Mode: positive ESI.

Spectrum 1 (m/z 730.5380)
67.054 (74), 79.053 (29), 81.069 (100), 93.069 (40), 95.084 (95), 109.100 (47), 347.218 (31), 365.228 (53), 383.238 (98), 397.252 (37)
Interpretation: Low-mass fragments fit 67.054 C5H7+. No formula scored well. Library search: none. RT 8.4 min.

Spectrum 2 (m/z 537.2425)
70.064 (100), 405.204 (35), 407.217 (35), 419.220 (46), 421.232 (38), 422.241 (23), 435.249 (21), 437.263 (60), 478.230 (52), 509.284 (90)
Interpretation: No formula scored well. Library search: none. RT 8.5 min.

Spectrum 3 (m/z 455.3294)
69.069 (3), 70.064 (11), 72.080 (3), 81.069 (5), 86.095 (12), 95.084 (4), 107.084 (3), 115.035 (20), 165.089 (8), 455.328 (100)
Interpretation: No formula scored well. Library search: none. RT 8.5 min.

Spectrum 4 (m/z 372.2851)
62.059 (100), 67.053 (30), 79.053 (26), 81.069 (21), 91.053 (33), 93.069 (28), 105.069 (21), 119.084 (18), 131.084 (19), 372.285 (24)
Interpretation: Low-mass fragments fit 62.059 C2H8NO+. No formula scored well. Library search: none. RT 8.5 min.

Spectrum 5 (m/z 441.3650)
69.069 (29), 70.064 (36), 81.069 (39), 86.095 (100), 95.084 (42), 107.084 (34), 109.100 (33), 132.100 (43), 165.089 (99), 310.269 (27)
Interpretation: No formula scored well. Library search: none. RT 8.5 min.

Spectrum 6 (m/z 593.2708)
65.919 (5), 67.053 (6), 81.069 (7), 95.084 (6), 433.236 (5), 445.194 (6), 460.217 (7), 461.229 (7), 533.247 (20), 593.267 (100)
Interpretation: Losses from the precursor: C2H4O2 to 533.247, C5H8O4 to 461.229. No formula scored well. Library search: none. RT 8.5 min.

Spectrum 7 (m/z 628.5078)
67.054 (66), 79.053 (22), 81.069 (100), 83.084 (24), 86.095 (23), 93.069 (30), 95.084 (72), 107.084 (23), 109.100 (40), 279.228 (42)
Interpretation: Low-mass fragments fit 67.054 C5H7+. No formula scored well. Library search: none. RT 8.5 min.

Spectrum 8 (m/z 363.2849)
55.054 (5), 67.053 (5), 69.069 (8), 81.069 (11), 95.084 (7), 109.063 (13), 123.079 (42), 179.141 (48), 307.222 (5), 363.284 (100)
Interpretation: Losses from the precursor: C4H8 to 307.222. Low-mass fragments fit 55.054 C4H7+. No formula scored well. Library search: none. RT 8.5 min.

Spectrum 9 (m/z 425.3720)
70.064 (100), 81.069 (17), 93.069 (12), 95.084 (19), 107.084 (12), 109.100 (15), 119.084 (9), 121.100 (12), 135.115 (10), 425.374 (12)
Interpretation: No formula scored well. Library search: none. RT 8.5 min.

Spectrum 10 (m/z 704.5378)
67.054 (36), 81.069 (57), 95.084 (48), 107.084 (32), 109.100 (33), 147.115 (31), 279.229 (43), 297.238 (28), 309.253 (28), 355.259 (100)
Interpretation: Low-mass fragments fit 67.054 C5H7+. No formula scored well. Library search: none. RT 8.5 min.

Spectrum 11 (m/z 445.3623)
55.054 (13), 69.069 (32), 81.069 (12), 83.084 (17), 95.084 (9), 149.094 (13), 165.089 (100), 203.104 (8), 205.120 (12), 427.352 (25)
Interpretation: Losses from the precursor: H2O to 427.352. Low-mass fragments fit 55.054 C4H7+. No formula scored well. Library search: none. RT 8.6 min.

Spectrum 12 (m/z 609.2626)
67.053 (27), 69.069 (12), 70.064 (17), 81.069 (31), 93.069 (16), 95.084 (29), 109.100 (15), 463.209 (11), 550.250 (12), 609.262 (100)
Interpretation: Low-mass fragments fit 69.069 C5H9+. No formula scored well. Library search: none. RT 8.6 min.

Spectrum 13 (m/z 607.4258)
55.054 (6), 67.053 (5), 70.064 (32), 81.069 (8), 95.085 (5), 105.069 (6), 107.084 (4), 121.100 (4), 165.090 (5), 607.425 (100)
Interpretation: Low-mass fragments fit 55.054 C4H7+. No formula scored well. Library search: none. RT 8.6 min.

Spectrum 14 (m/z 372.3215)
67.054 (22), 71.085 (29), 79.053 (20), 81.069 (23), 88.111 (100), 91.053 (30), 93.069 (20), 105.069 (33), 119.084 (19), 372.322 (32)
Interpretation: Low-mass fragments fit 67.054 C5H7+. No formula scored well. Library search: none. RT 8.6 min.

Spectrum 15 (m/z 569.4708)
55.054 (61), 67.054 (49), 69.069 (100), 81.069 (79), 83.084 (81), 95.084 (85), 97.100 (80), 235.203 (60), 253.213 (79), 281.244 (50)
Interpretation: Low-mass fragments fit 67.054 C5H7+, 55.054 C4H7+. No formula scored well. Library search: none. RT 8.6 min.

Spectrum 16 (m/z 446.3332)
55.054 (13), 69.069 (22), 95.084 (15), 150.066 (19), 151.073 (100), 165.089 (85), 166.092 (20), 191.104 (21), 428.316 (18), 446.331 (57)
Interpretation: Low-mass fragments fit 150.066 C7H8N3O+, 55.054 C4H7+. No formula scored well. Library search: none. RT 8.6 min.

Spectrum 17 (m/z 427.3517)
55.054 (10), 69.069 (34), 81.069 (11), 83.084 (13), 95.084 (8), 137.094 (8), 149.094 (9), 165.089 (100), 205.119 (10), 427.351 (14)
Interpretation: Low-mass fragments fit 55.054 C4H7+. No formula scored well. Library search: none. RT 8.7 min.

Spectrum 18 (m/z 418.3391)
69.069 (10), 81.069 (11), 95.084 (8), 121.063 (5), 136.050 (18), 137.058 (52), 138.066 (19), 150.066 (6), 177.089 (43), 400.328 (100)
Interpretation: Losses from the precursor: H2O to 400.328. Low-mass fragments fit 150.066 C7H8N3O+, 138.066 C6H8N3O+. No formula scored well. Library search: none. RT 8.7 min.

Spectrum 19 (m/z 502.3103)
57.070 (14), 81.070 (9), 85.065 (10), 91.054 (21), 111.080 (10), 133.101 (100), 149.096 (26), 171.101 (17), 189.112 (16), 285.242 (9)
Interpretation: Ranked ion formulas (unconfirmed): C29H45NO4P+, score 0.74. The first would be C29H44NO4P as [M+H]+. Assuming C29H45NO4P+: peaks explained: 149.096 C10H13O+, 133.101 C10H13+, 111.080 C7H11O+, 91.054 C7H7+, 85.065 C5H9O+, 81.070 C6H9+, 57.070 C4H9+. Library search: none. RT 8.7 min.

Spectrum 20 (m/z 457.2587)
57.034 (9, C3H5O+), 57.070 (31, C4H9+), 70.065 (9), 71.086 (19, C5H11+), 81.070 (10, C6H9+), 85.101 (10, C6H13+), 95.086 (14, C7H11+), 98.984 (21, H4O4P+), 155.010 (12, C3H8O5P+), 285.242 (100, C17H33O3+)
Interpretation: Tentatively the lipid LPG 14:0 (C20H41O9P, [M+H]+). Confidence 0.68. RT 8.8 min.

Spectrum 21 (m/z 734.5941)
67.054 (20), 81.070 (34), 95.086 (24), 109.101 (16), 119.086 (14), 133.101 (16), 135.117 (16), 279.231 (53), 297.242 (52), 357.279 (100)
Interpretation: Ranked ion formulas (unconfirmed): C44H80NO7+, score 0.85. The first would be C44H79NO7 as [M+H]+. Assuming C44H80NO7+: fragment formulas: 357.279 C24H37O2+, 297.242 C18H33O3+, 279.231 C18H31O2+, 135.117 C10H15+, 133.101 C10H13+, 119.086 C9H11+, 109.101 C8H13+, 95.086 C7H11+, 81.070 C6H9+, 67.054 C5H7+. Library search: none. RT 8.8 min.

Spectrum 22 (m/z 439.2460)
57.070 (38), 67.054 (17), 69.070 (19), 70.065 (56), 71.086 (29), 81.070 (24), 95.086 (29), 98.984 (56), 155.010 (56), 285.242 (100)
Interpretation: Low-mass fragments fit 95.086 C7H11+, 81.070 C6H9+, 71.086 C5H11+, 70.065 C4H8N+, 69.070 C5H9+, 67.054 C5H7+, 57.070 C4H9+. No formula scored well. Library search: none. RT 8.8 min.

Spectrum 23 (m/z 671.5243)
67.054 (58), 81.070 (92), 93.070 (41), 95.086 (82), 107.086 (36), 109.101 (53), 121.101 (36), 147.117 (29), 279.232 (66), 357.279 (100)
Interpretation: Low-mass fragments fit 147.117 C11H15+, 121.101 C9H13+, 109.101 C8H13+, 107.086 C8H11+, 95.086 C7H11+, 93.070 C7H9+, 81.070 C6H9+, 67.054 C5H7+. Ranked ion formulas (unconfirmed): C42H71O6+, score 0.38. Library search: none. RT 8.9 min.

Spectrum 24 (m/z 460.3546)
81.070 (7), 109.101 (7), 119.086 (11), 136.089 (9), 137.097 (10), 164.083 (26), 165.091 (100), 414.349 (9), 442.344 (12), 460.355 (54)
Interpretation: Losses from the precursor: H2O to 442.344. Ranked ion formulas (unconfirmed): C27H46N3O3+, score 0.84; C25H51NO4P+, score 0.15. The first would be C27H45N3O3 as [M+H]+. Assuming C27H46N3O3+: assigned ions: 442.344 C27H44N3O2+, 414.349 C26H44N3O+, 165.091 C10H13O2+, 137.097 C9H13O+, 119.086 C9H11+, 109.101 C8H13+, 81.070 C6H9+. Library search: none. RT 8.9 min.

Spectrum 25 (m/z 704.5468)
67.054 (20, C5H7+), 81.070 (28, C6H9+), 93.070 (26, C7H9+), 95.086 (23, C7H11+), 109.101 (20, C8H13+), 121.101 (20, C9H13+), 277.216 (39, C18H29O2+), 295.227 (100, C18H31O3+), 355.263 (25, C24H35O2+), 357.277 (52, C24H37O2+)
Interpretation: Tentative composition C42H74NO7+. Confidence 0.52. RT 9.0 min.

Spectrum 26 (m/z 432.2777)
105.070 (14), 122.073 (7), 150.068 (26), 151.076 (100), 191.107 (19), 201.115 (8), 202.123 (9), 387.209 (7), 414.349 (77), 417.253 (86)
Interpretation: Low-mass fragments fit 105.070 C8H9+. No formula scored well. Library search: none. RT 9.0 min.

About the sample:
Organism: Mus musculus
Mass spectrometer: Q Exactive
Study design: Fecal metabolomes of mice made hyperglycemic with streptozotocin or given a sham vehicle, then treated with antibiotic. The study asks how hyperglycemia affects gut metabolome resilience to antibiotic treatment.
Strain: C57BL/6J
Method: Q Exactive
Material: feces
Dataset: Hyperglycemic Gut Antibiotic Resilience
